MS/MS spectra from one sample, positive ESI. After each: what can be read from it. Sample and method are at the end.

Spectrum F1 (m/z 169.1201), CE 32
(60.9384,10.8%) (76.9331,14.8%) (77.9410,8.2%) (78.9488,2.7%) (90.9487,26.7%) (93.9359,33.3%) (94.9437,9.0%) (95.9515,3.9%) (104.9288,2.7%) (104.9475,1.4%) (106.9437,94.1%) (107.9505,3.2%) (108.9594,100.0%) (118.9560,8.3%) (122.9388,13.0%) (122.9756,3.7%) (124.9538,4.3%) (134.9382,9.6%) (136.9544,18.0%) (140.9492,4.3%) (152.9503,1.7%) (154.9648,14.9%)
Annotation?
Reads as inorganic or metal-containing ion. Estimated probability 0.80. The spectrum may be mixed. Eluted at 11.2 min.

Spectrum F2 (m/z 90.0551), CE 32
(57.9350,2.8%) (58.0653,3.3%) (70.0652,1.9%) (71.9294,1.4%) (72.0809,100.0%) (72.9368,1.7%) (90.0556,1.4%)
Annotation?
Tentative composition C3H8NO2+. Much of the strong signal is not assigned to this ion. The spectrum may be mixed. Eluted at 11.2 min.

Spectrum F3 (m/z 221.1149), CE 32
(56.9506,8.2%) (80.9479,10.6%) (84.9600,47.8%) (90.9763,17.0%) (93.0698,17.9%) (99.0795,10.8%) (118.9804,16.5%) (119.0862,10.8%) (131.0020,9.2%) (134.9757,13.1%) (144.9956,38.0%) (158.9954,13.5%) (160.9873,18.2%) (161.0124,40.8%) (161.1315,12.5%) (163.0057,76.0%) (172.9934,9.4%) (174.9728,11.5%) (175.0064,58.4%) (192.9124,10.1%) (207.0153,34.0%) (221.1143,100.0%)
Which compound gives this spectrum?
Fragments with one fitting formula: 93.0698 C7H9+. Formula: undetermined. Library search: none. The spectrum may be mixed. Eluted at 11.3 min.

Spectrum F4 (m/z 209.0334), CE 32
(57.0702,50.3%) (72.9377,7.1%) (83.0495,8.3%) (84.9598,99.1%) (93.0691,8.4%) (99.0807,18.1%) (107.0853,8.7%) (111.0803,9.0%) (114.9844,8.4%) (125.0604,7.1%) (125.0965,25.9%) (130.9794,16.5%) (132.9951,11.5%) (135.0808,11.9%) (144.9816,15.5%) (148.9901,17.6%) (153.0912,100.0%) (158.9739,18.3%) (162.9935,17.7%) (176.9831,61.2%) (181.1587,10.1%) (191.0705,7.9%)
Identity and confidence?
Reads as inorganic or metal-containing ion. Estimated probability 0.80. The spectrum may be mixed. Eluted at 11.3 min.

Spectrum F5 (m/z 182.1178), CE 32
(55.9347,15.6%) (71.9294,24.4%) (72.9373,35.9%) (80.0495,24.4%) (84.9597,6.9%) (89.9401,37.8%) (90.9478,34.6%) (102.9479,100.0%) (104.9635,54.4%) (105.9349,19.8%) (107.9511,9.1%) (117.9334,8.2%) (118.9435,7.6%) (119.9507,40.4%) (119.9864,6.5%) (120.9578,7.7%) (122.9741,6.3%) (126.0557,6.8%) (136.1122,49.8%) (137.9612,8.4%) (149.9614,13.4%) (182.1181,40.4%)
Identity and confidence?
Tentative composition C10H16NO2+. Much of the strong signal is not assigned to this ion. The spectrum may be mixed. Eluted at 11.3 min.

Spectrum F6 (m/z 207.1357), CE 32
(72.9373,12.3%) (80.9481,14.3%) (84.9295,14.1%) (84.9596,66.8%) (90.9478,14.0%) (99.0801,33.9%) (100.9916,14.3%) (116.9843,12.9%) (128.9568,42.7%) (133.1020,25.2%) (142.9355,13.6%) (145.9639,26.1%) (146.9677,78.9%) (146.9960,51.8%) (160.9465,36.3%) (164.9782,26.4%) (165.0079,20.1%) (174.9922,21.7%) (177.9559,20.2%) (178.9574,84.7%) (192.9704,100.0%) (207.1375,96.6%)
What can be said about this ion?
Fragments with one fitting formula: 99.0801 C6H11O+. Formula: undetermined. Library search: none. The spectrum may be mixed. Eluted at 11.2 min.

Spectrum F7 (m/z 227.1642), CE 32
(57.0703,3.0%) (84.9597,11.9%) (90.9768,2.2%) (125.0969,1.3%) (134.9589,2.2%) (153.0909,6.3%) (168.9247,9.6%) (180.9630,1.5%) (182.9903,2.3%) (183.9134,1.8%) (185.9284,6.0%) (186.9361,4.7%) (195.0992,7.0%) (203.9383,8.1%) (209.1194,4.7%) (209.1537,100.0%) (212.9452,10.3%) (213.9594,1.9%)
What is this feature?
C13H23O3+; most likely C13H22O3 as [M+H]+. No structure assigned. Estimated probability 0.85. The spectrum may be mixed. Eluted at 11.3 min.
Annotated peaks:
  209.1537 = C13H21O2+ loss of H2O
  153.0909 = C9H13O2+ loss of C4H10O

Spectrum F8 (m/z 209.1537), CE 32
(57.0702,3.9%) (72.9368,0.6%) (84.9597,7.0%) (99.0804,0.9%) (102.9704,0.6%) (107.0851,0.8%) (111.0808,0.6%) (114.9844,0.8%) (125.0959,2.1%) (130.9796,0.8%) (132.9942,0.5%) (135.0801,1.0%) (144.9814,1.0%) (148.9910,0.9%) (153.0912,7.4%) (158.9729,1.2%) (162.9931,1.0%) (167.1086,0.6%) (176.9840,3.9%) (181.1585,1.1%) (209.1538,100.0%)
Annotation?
C13H21O2+; most likely C13H20O2 as [M+H]+. No structure assigned. Estimated probability 0.78. The spectrum may be mixed. Eluted at 11.3 min.
Annotated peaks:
  209.1538 = precursor
  181.1585 = C12H21O+ loss of CO
  153.0912 = C9H13O2+ loss of C4H8
  135.0801 = C9H11O+ loss of C4H10O
  125.0959 = C8H13O+ loss of C5H8O
  111.0808 = C7H11O+ loss of C6H10O
  107.0851 = C8H11+ loss of C5H10O2
  99.0804 = C6H11O+ loss of C7H10O
  57.0702 = C4H9+ loss of C9H12O2

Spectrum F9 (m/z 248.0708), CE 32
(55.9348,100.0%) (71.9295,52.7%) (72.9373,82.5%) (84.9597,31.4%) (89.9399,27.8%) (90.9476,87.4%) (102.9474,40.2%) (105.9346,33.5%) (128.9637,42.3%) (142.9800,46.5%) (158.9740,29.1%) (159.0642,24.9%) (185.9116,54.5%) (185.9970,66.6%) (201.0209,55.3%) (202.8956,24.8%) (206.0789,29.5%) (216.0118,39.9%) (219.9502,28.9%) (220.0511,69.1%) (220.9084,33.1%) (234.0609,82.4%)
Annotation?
Probably not a sample metabolite as such: iron adduct ion, FeC10H19NONa+. Estimated probability 0.90. The spectrum may be mixed. Eluted at 11.2 min.

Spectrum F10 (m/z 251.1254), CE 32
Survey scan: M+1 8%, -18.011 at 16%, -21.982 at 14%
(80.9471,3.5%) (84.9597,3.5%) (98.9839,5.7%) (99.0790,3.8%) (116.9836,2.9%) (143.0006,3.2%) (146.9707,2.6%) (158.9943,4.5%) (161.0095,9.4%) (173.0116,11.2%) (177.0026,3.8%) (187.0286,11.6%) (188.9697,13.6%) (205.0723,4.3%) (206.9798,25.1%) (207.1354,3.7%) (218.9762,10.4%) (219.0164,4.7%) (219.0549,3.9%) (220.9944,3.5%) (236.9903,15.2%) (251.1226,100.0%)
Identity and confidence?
Mass differences fit CO2 to 207.1354. Formula: undetermined. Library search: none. Eluted at 11.3 min.

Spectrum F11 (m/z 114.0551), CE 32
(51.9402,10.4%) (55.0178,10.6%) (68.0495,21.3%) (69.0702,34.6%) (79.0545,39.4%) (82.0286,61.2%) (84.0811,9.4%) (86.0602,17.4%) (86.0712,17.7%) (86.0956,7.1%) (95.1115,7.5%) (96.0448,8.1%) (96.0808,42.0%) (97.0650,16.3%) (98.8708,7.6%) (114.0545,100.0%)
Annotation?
C5H8NO2+; most likely C5H7NO2 as [M+H]+. No structure assigned. The spectrum may be mixed. Eluted at 11.2 min.

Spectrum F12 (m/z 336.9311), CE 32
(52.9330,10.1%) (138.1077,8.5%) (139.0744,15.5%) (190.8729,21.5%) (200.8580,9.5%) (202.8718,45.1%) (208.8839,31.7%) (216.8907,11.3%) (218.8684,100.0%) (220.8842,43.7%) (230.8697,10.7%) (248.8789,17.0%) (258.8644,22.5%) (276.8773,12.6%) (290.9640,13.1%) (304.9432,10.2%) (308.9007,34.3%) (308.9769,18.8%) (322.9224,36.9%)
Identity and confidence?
Reads as inorganic or metal-containing ion. Estimated probability 0.80. The spectrum may be mixed. Eluted at 11.3 min.

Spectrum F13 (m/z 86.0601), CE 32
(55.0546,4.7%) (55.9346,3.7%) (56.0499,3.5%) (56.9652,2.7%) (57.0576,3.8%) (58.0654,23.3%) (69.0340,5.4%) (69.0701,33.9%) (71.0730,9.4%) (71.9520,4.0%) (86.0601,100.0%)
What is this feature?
The ion is C4H8NO+. Possibly formed in the source. The spectrum may be mixed. Eluted at 11.3 min.

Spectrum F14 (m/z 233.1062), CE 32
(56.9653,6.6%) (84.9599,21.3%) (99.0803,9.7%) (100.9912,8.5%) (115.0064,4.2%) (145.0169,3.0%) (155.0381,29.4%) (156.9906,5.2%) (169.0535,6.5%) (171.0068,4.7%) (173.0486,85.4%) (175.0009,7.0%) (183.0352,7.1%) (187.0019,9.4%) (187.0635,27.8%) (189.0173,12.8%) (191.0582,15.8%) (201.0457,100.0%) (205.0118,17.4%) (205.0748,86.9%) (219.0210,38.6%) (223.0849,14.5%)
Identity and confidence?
Mass differences fit C2H4 to 205.0748. Fragments with one fitting formula: 99.0803 C6H11O+. Formula: undetermined. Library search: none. The spectrum may be mixed. Eluted at 11.2 min.

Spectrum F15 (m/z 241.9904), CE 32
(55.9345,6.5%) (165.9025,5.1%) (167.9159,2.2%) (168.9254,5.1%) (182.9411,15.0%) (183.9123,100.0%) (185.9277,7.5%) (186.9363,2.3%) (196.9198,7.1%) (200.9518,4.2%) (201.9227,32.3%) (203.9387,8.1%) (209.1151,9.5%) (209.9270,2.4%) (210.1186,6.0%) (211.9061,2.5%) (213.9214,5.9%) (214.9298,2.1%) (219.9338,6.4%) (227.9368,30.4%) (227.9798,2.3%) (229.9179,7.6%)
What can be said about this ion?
Reads as inorganic or metal-containing ion. Estimated probability 0.80. The spectrum may be mixed. Eluted at 11.2 min.

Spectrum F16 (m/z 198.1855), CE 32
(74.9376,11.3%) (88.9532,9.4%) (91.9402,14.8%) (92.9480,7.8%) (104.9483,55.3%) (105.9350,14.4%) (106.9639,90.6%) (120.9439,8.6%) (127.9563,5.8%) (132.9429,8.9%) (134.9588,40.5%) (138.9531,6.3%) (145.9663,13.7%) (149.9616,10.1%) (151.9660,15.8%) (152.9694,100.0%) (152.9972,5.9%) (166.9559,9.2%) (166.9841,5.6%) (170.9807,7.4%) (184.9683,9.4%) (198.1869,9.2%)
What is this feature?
Reads as inorganic or metal-containing ion. Estimated probability 0.80. The spectrum may be mixed. Eluted at 11.1 min.

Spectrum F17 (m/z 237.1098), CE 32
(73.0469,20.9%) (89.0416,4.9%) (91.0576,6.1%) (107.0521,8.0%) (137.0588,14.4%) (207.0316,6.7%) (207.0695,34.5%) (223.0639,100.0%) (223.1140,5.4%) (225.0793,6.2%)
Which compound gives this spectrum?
Reads as siloxane background ion. Estimated probability 0.95. The spectrum may be mixed. Eluted at 11.2 min.

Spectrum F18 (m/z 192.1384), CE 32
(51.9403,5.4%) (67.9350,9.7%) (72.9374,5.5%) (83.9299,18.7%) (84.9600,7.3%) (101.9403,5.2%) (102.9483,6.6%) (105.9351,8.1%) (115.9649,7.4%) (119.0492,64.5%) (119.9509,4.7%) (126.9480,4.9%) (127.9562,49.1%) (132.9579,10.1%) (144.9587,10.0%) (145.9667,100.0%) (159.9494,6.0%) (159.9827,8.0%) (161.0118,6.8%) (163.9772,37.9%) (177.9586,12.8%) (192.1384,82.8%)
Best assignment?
The ion is C12H18NO+. Much of the strong signal is not assigned to this ion. The spectrum may be mixed. Eluted at 11.2 min.

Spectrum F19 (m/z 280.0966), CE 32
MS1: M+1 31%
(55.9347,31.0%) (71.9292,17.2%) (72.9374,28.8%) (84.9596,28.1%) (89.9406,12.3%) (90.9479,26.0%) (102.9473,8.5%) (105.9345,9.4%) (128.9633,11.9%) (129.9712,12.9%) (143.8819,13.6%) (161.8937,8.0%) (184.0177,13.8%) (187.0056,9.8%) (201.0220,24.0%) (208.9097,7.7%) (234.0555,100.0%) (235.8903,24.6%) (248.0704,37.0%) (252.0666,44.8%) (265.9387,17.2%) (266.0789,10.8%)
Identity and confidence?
Probably not a sample metabolite as such: iron adduct ion, FeC10H24O5+. Estimated probability 0.78. Eluted at 11.2 min.

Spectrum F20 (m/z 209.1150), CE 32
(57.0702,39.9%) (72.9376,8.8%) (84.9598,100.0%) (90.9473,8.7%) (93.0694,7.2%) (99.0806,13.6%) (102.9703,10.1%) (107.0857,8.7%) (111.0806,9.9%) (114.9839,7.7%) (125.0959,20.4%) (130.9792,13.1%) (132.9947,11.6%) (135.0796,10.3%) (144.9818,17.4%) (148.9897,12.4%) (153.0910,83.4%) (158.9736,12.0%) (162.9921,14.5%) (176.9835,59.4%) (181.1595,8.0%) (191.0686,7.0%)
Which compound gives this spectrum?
The ion is C10H18NaO3+. This ion alone may not settle the call. The spectrum may be mixed. Eluted at 11.3 min.

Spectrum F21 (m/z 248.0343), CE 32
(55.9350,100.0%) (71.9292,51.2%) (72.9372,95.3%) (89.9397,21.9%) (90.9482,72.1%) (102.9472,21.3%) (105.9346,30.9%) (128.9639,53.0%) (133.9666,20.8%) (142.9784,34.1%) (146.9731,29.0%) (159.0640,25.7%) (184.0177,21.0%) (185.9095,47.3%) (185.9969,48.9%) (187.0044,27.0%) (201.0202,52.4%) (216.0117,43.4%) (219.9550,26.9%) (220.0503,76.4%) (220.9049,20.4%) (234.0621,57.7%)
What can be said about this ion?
Reads as inorganic or metal-containing ion. Estimated probability 0.80. The spectrum may be mixed. Eluted at 11.2 min.

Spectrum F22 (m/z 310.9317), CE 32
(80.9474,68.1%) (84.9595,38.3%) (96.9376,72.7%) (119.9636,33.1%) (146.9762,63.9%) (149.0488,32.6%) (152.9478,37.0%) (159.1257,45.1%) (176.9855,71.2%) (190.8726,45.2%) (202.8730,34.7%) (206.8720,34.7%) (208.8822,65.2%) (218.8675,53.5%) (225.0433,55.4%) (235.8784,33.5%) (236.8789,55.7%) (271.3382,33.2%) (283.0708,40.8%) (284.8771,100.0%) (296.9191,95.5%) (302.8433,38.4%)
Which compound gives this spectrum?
Reads as inorganic or metal-containing ion. Estimated probability 0.65. The spectrum may be mixed. Eluted at 11.2 min.

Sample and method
Sample origin: Homo sapiens
Mass spectrometer: Thermo Q Exactive HF-X Orbitrap
Preparation in this study: Seminal plasma (50 µL) extracted with methanol containing tryptophan-d5, dried, reconstituted in water-methanol; reversed-phase UPLC HSS T3 C18, Q Exactive HF-X Orbitrap.
Run type: standard
Material: NIST SRM 1950 blood plasma
Sample: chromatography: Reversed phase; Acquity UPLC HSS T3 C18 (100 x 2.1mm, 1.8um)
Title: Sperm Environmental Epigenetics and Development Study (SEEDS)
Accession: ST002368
